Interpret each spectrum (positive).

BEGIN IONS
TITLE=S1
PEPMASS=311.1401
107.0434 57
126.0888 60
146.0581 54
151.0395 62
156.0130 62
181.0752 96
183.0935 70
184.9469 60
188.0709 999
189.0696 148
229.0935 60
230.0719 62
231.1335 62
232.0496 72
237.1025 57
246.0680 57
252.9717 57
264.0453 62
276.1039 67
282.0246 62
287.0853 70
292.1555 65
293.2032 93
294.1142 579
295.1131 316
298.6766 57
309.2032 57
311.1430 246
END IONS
Best ion formula, uncertain: C18H19N2O3+. RT = 2.7 min.
Peak formulas, by exact mass: m/z 107.0434 C2H7N2O3+ | m/z 146.0581 C9H8NO+ | m/z 151.0395 C8H7O3+ | m/z 181.0752 C12H9N2+ | m/z 188.0709 C11H10NO2+ | m/z 189.0696 C15H9+ | m/z 237.1025 C15H13N2O+ (loss of C3H6O2) | m/z 294.1142 C18H16NO3+ (loss of NH3)

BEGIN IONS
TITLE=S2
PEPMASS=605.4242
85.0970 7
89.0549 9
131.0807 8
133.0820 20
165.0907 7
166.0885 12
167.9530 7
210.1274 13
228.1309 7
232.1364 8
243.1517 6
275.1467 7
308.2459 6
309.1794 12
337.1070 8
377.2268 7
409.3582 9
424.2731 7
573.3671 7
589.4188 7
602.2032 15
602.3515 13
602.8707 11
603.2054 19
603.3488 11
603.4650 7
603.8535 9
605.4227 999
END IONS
Best ion formula, uncertain: C30H62NaO10+. RT = 4.7 min

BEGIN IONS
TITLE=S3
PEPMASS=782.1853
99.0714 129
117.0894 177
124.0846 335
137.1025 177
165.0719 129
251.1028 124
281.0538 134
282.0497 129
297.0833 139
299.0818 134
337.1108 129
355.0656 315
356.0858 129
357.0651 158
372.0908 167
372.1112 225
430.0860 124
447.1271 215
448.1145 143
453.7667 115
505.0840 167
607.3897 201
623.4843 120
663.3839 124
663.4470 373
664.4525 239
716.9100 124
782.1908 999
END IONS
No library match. Formula: undetermined. RT = 6.4 min

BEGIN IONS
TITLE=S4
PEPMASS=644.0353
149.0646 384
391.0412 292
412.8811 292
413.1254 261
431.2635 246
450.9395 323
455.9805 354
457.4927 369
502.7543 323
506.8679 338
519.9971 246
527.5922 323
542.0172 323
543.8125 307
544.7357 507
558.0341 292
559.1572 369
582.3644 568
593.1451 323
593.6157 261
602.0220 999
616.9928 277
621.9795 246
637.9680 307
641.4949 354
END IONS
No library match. Formula: undetermined. Losses from the precursor: C2H2O to 602.0220, C3H2O3 to 558.0341. RT = 1.6 min

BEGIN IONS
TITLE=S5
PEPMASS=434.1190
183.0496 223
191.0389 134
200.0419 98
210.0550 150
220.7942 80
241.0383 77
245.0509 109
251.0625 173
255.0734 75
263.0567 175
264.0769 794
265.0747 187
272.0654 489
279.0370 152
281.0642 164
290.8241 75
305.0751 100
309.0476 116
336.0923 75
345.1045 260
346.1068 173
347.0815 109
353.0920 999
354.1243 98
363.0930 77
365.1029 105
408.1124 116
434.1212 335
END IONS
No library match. Ranked ion formulas (unconfirmed): C20H24N3O4S2+ (100% of fragment height). Losses from the precursor: C5H7NO3 to 305.0751, C6H10O5 to 272.0654. RT = 0.2 min

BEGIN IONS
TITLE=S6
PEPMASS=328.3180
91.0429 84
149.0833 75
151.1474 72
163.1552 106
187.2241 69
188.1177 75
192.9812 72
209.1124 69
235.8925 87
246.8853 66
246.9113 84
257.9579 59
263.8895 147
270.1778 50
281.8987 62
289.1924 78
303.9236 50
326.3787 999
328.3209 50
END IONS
Best ion formula, uncertain: C20H42NO2+. A better scan would help confirm this. Much of the strong signal is not assigned to this ion. RT = 5.6 min

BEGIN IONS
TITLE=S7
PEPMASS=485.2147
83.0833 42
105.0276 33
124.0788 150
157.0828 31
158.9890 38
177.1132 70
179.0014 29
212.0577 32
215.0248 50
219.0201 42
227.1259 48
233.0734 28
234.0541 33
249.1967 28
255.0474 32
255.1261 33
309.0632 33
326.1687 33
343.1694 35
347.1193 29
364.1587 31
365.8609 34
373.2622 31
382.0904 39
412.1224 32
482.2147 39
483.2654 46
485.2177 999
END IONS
The ion is C25H34NaO8+. Another ion of the same compound would help confirm this. RT = 3.1 min

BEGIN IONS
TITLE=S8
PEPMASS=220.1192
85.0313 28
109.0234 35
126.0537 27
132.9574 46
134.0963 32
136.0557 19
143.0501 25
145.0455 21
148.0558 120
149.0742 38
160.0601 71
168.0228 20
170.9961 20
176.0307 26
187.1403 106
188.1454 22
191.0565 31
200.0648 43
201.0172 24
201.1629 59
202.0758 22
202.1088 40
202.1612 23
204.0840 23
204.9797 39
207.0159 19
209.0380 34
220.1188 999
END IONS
The ion is C10H14N5O+. A better scan would help confirm this. RT = 0.2 min

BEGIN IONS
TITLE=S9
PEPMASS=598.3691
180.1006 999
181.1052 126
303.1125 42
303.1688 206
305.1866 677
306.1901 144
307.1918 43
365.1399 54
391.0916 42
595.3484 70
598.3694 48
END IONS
[M+H]+ of C33H48N4O6; best candidate, uncertain: Stercobilinogen, CCC1C(=O)NC(Cc2[nH]c(Cc3[nH]c(CC4NC(=O)C(C)C4CC)c(C)c3CCC(=O)O)c(CCC(=O)O)c2C)C1C. Class: Tetrapyrroles and derivatives. The selected precursor is its M+1 isotope peak. RT = 3.8 min

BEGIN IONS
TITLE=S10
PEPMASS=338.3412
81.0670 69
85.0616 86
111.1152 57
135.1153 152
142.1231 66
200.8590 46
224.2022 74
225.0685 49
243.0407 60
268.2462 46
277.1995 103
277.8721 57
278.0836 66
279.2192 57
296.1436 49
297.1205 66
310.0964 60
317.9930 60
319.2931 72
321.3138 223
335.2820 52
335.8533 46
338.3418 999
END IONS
Best ion formula, uncertain: C22H44NO+. RT = 6.8 min

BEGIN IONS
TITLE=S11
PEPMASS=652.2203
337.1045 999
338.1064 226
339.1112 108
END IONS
The ion is C36H36NaO10+. The selected precursor is its M+1 isotope peak. RT = 0.1 min

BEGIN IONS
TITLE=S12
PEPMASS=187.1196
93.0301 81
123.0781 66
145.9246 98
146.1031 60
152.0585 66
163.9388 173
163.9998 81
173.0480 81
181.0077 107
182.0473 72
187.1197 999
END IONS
The ion is C10H16N2Na+. Another ion of the same compound would help confirm this. RT = 3.6 min

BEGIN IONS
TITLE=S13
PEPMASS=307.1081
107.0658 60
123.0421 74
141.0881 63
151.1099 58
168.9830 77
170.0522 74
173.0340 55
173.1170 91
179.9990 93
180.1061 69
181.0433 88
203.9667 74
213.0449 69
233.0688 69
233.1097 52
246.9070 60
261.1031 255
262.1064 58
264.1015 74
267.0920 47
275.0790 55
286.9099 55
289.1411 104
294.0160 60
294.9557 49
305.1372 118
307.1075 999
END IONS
Best ion formula, uncertain: C18H15N2O3+. A better scan would help confirm this. RT = 2.7 min

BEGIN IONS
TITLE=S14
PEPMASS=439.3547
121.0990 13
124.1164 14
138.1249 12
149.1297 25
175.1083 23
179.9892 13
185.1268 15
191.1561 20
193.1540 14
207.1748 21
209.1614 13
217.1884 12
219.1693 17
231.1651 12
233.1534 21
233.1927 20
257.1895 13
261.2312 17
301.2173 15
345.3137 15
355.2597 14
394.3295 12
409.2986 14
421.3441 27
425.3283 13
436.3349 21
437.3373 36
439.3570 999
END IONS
The ion is C30H47O2+. A better scan would help confirm this. RT = 5.8 min

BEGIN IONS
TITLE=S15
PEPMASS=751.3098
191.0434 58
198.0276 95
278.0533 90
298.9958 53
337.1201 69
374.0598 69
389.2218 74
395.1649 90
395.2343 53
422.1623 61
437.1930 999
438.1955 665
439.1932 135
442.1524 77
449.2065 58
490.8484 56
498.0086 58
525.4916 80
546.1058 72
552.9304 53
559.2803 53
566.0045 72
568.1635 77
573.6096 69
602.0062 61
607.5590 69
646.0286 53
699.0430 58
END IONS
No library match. Formula: undetermined. RT = 4.0 min

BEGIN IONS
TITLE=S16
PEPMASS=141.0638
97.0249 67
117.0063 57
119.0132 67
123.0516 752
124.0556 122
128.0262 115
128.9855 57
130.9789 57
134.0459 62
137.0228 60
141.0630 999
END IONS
C4H10N2NaO2+; most likely C4H10N2O2 as [M+Na]+. No structure assigned. A better scan would help confirm this. RT = 0.3 min.
Peak formulas, by exact mass: m/z 97.0249 C3H6NaO2+ (loss of CH4N2) | m/z 123.0516 C4H8N2NaO+ (loss of H2O) | m/z 141.0630 C4H10N2NaO2+ (precursor)
Candidates for C4H10N2O2 [M+Na]+, with the chance of each: 2,4-Diaminobutyric acid, NCCC(N)C(=O)O (0.32) | something else (0.68)

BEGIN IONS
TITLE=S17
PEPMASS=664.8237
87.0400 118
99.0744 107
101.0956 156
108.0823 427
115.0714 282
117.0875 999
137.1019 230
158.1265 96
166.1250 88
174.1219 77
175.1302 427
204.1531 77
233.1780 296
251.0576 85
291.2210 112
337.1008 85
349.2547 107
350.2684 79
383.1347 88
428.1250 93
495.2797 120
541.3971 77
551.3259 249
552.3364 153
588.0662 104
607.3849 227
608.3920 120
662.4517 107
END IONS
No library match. Formula: undetermined. Small ions: 158.1265 C7H16N3O+. RT = 6.3 min

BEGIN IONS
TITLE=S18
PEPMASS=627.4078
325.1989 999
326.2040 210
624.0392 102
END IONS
Best ion formula, uncertain: C32H60NaO10+. RT = 4.9 min

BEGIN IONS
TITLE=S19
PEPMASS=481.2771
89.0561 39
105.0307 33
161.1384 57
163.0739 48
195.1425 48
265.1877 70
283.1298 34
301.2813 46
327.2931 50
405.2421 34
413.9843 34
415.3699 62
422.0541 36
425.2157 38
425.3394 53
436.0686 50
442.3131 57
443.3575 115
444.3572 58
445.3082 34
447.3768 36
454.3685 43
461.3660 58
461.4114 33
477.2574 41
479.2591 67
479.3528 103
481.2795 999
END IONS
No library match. Formula: undetermined. Losses from the precursor: C4H8 to 425.2157. Small ions: 161.1384 C6H17N4O+. RT = 5.3 min

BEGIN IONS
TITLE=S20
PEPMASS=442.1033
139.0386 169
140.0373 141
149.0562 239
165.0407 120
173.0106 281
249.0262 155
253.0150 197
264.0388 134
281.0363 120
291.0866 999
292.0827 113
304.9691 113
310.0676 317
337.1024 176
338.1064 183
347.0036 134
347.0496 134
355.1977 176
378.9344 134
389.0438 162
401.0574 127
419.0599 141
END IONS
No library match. Formula: undetermined. RT = 2.1 min

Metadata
Organism: Homo sapiens
MS platform: maXis
Material: feces
Clinical group: healthy
Dataset: DrugMetabolism
